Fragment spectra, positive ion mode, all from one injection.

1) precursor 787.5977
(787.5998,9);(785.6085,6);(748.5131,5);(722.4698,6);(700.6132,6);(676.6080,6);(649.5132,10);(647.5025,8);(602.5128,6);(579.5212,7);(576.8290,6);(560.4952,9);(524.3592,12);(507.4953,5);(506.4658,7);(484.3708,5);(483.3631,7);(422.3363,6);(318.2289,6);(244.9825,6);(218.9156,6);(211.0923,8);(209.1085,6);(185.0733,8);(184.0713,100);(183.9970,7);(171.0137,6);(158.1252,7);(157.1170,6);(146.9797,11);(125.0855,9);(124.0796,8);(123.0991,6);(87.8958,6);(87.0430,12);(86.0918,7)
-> Ion formula probably C43H84N2O8P+. RT = 12.8 min

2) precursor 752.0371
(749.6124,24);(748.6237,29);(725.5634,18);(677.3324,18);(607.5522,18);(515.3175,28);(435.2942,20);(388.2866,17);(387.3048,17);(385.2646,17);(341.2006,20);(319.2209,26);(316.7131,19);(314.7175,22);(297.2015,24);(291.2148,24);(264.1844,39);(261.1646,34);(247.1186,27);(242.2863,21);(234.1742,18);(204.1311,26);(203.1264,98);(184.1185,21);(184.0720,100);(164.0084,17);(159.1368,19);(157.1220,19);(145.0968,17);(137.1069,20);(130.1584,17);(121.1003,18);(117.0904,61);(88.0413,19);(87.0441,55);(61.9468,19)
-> Low-mass fragments fit 137.1069 C8H13N2+, 130.1584 C8H20N+, 87.0441 C4H7O2+. Formula: undetermined. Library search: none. RT = 10.1 min

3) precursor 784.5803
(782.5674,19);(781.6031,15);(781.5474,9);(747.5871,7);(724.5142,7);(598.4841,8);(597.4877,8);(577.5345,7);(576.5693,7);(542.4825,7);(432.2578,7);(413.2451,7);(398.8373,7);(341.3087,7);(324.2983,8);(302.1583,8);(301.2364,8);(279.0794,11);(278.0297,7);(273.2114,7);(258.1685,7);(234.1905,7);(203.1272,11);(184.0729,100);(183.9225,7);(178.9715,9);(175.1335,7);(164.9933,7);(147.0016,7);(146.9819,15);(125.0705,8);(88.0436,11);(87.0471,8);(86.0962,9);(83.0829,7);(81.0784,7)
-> Likely formula C44H82NO8P ([M+H]+, ion C44H83NO8P+). (p = 0.74). RT = 12.5 min

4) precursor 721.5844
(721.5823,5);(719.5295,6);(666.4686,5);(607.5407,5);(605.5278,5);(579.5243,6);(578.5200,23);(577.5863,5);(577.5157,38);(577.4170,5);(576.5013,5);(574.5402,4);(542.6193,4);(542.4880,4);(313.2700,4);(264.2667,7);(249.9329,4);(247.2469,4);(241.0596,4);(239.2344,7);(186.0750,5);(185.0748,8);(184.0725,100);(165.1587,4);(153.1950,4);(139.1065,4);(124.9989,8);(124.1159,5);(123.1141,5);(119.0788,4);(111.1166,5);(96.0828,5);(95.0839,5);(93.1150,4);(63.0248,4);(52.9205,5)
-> Tentatively the lipid PC O-31:1 (C39H78NO7P, [M+NH4]+). (p = 0.57). RT = 8.8 min

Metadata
Organism listed for the study: Homo sapiens
Instrument: maXis
Preparation in this study: Sputum-derived communities cultured in tubes, sectioned by depth, extracted with solvent; LC-MS/MS on a Bruker maXis.
Study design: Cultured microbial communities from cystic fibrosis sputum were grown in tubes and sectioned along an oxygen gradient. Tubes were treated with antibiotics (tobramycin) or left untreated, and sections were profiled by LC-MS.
Sample metadata: material: sputum culture section; treatment: tobramycin
Project: 3D WinCF Tubes
Tags: cystic fibrosis
Repository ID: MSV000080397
